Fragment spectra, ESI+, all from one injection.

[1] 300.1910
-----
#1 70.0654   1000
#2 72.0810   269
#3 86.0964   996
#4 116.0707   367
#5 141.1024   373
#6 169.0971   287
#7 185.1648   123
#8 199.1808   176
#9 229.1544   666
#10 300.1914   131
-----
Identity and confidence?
Tentatively Ala-Pro-Ile, CCC(C)C(NC(=O)C1CCCN1C(=O)C(C)N)C(=O)O or a related isomer (C14H25N3O4, [M+H]+). Class: Carboxylic acids and derivatives. Confidence 0.51. tR 1.2 min.
Possible structures for C14H25N3O4 [M+H]+ (probability): Ala-Pro-Ile, CCC(C)C(NC(=O)C1CCCN1C(=O)C(C)N)C(=O)O 11%; Ala-Pro-Leu, CC(C)CC(NC(=O)C1CCCN1C(=O)C(C)N)C(=O)O 5%; other 84%
Annotated peaks: 70.0654 = C4H8N+; 72.0810 = C4H10N+; 86.0964 = C5H12N+; 116.0707 = C5H10NO2+; 141.1024 = C7H13N2O+; 169.0971 = C8H13N2O2+; 185.1648 = C10H21N2O+; 199.1808 = C11H23N2O+; 229.1544 = C11H21N2O3+; 300.1914 = precursor

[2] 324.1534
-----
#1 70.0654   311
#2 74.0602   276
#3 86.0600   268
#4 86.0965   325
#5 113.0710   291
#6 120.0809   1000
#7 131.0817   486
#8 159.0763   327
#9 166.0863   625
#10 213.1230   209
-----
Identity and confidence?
Tentatively Gly-Thr-Phe, CC(O)C(NC(=O)CN)C(=O)NC(Cc1ccccc1)C(=O)O or a related isomer (C15H21N3O5, [M+H]+). Class: Carboxylic acids and derivatives. Confidence 0.62. tR 1.2 min.
Possible structures for C15H21N3O5 [M+H]+ (probability): Gly-Thr-Phe, CC(O)C(NC(=O)CN)C(=O)NC(Cc1ccccc1)C(=O)O 62%; Thr-Gly-Phe, CC(O)C(N)C(=O)NCC(=O)NC(Cc1ccccc1)C(=O)O 5%; other 33%
Annotated peaks: 70.0654 = C4H8N+; 74.0602 = C3H8NO+; 86.0600 = C4H8NO+; 86.0965 = C5H12N+; 113.0710 = C5H9N2O+; 120.0809 = C8H10N+; 131.0817 = C5H11N2O2+; 159.0763 = C6H11N2O3+; 166.0863 = C9H12NO2+; 213.1230 = C10H17N2O3+

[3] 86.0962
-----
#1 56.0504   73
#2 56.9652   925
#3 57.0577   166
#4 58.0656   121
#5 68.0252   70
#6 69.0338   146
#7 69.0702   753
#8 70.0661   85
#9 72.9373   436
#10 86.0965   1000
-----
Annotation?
Ion formula C5H12N+; adduct and structure open. Possibly formed in the source. tR 1.2 min.

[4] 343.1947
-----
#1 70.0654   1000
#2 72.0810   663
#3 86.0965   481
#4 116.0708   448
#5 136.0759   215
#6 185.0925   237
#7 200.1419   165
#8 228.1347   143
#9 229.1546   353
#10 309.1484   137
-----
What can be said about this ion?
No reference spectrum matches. No formula scored well. Low-mass fragments fit 116.0708 C5H10NO2+, 86.0965 C5H12N+, 72.0810 C4H10N+, 70.0654 C4H8N+. tR 1.2 min.

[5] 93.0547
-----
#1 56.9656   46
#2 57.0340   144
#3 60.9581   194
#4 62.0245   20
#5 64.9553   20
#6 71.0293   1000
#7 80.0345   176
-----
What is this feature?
Ion formula C3H9O3+; adduct and structure open. Some main peaks are unassigned, so the spectrum may be mixed. tR 1.3 min.

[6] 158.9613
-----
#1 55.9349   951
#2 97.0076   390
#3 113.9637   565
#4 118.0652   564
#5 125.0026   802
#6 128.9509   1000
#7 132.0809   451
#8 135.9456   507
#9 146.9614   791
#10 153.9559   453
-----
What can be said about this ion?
Likely inorganic or metal-containing ion. Confidence 0.80. tR 1.3 min.

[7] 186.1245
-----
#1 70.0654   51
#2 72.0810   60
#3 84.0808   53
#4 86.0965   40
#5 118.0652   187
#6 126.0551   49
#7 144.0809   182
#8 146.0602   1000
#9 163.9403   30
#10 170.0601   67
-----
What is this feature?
Tentative composition C8H16N3O2+. This spectrum alone may not be enough to confirm it. Some main peaks are unassigned, so the spectrum may be mixed. tR 1.3 min.

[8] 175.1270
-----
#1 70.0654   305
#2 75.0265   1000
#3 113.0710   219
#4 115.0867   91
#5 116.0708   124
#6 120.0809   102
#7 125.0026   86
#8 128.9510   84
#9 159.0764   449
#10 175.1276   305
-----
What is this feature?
Tentative composition C8H19N2S+. Confidence 0.72. tR 1.3 min.
Annotated peaks: 70.0654 = C4H8N+; 75.0265 = C3H7S+; 175.1276 = precursor

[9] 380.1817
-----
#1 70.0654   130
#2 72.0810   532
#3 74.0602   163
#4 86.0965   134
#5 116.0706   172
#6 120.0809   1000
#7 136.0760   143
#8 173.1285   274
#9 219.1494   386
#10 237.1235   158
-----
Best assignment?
[M+H]+ of C18H25N3O6; probably Val-Phe-Asp, CC(C)C(N)C(=O)NC(Cc1ccccc1)C(=O)NC(CC(=O)O)C(=O)O or a near isomer. Class: Polypeptides. Confidence 0.71. tR 1.3 min.
Possible structures for C18H25N3O6 [M+H]+ (probability): Val-Phe-Asp, CC(C)C(N)C(=O)NC(Cc1ccccc1)C(=O)NC(CC(=O)O)C(=O)O 71%; other 29%
Annotated peaks: 70.0654 = C4H8N+; 72.0810 = C4H10N+; 74.0602 = C3H8NO+; 86.0965 = C5H12N+; 116.0706 = C5H10NO2+; 120.0809 = C8H10N+; 136.0760 = C8H10NO+; 173.1285 = C8H17N2O2+; 219.1494 = C13H19N2O+; 237.1235 = C12H17N2O3+

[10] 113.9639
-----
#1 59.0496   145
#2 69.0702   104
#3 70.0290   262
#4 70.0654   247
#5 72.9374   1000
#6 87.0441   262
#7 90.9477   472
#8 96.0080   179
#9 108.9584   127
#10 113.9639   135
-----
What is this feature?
Reads as iron adduct ion (FeC2H4NO+). Confidence 0.97. tR 1.3 min.

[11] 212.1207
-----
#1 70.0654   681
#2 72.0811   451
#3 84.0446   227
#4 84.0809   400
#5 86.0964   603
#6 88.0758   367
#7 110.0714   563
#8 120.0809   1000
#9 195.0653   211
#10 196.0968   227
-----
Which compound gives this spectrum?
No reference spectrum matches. No formula scored well. Low-mass fragments fit 120.0809 C8H10N+, 86.0964 C5H12N+, 84.0809 C5H10N+, 72.0811 C4H10N+, 70.0654 C4H8N+. tR 1.3 min.

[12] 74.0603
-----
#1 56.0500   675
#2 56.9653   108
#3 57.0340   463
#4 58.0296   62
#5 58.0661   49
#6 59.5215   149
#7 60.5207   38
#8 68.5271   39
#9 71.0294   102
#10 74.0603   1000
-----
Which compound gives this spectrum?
Ion formula C3H8NO+; adduct and structure open. Possibly formed in the source. Confidence 1.00. tR 1.3 min.
Annotated peaks: 56.0500 = C3H6N+; 57.0340 = C3H5O+; 58.0296 = C2H4NO+; 74.0603 = precursor

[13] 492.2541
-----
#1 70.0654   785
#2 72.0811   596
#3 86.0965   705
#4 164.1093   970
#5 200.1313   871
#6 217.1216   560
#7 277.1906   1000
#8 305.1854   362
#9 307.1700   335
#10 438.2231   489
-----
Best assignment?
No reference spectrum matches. No formula scored well. Mass differences fit 3 H2O to 438.2231. Low-mass fragments fit 86.0965 C5H12N+, 72.0811 C4H10N+, 70.0654 C4H8N+. tR 1.3 min.

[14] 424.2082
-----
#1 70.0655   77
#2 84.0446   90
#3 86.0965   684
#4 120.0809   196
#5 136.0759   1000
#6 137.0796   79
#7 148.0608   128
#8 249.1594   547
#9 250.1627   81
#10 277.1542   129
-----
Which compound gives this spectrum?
Tentatively Tyr-Leu-Glu, CC(C)CC(NC(=O)C(N)Cc1ccc(O)cc1)C(=O)NC(CCC(=O)O)C(=O)O or a related isomer (C20H29N3O7, [M+H]+). Class: Polypeptides. Confidence 0.52. tR 1.3 min.
Possible structures for C20H29N3O7 [M+H]+ (probability): Tyr-Leu-Glu, CC(C)CC(NC(=O)C(N)Cc1ccc(O)cc1)C(=O)NC(CCC(=O)O)C(=O)O 10%; Leu-Tyr-Glu, CC(C)CC(N)C(=O)NC(Cc1ccc(O)cc1)C(=O)NC(CCC(=O)O)C(=O)O 4%; Tyr-Ile-Glu, CCC(C)C(NC(=O)C(N)Cc1ccc(O)cc1)C(=O)NC(CCC(=O)O)C(=O)O 4%; other 82%
Annotated peaks: 70.0655 = C4H8N+; 84.0446 = C4H6NO+; 86.0965 = C5H12N+; 120.0809 = C8H10N+; 136.0759 = C8H10NO+; 148.0608 = C5H10NO4+; 249.1594 = C14H21N2O2+; 277.1542 = C15H21N2O3+

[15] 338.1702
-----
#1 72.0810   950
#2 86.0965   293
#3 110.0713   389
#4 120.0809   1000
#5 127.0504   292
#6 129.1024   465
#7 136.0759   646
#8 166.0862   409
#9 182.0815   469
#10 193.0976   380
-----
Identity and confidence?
Tentatively Val-Gly-Tyr, CC(C)C(N)C(=O)NCC(=O)NC(Cc1ccc(O)cc1)C(=O)O or a related isomer (C16H23N3O5, [M+H]+). Confidence 0.52. tR 1.4 min.
Possible structures for C16H23N3O5 [M+H]+ (probability): Val-Gly-Tyr, CC(C)C(N)C(=O)NCC(=O)NC(Cc1ccc(O)cc1)C(=O)O 34%; Gly-Val-Tyr, CC(C)C(NC(=O)CN)C(=O)NC(Cc1ccc(O)cc1)C(=O)O 8%; other 58%
Annotated peaks: 72.0810 = C4H10N+; 86.0965 = C5H12N+; 110.0713 = C5H8N3+; 120.0809 = C8H10N+; 127.0504 = C5H7N2O2+; 129.1024 = C6H13N2O+; 136.0759 = C8H10NO+; 166.0862 = C9H12NO2+; 182.0815 = C9H12NO3+; 193.0976 = C10H13N2O2+

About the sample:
Organism: Mus musculus
MS platform: Q-Exactive
Preparation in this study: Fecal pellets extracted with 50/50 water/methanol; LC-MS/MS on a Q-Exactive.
Latitude and longitude as deposited: 32.84 N, 117.26 W
Material: feces
Time: collection 10
Dose: 8 weeks
Medium: high-fat diet
Cage: 2
Extract: 50/50 water/methanol
Treatment: intermittent hypoxia (IHH)
Setting: In chamber
Genotype: LDLR knockout
Dataset: Mouse Fecal Metabolites
Keywords: Mouse, Fecal, Feces
MassIVE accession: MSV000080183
